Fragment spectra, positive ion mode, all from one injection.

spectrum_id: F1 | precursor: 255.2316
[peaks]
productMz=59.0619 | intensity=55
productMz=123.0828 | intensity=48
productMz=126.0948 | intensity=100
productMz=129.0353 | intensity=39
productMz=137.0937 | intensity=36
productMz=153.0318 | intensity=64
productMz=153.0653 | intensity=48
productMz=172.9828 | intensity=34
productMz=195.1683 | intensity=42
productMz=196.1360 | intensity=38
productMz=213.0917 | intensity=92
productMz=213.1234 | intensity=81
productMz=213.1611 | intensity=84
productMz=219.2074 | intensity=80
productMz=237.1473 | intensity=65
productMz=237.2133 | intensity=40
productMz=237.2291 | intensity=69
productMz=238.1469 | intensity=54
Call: No annotation. tR 7 s.

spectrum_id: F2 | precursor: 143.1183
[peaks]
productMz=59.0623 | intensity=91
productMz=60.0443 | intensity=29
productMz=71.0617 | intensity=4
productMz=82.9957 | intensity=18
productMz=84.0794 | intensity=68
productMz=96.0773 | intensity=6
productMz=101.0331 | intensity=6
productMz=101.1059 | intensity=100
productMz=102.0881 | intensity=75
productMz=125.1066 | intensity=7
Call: Tentative composition C7H15N2O+. The call may need more than this one scan. tR 10 s.

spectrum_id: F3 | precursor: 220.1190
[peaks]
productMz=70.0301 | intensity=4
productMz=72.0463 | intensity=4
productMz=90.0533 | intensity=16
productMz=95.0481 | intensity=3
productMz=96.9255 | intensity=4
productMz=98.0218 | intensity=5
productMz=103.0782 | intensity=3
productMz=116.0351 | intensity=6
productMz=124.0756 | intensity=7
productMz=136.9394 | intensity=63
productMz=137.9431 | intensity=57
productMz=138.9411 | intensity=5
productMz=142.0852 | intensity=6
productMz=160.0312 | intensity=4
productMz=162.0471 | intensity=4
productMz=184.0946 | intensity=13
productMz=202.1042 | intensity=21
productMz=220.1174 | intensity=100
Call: Composition C9H18NO5+; not identified further. tR 22 s.

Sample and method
Organism or sample type: Homo sapiens
Sample: treatment: BSA-oleic acid; dose: 200 uM; medium: delipidated serum DMEM; material: cells; method: positive mode QTOF; time: 24 hours; strain: HuH-7_Lok; genotype: scrambled control
Project: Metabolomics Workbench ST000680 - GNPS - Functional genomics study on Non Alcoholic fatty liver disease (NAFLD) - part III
Tags: Metabolomics Workbench, ST000680, MS analysis
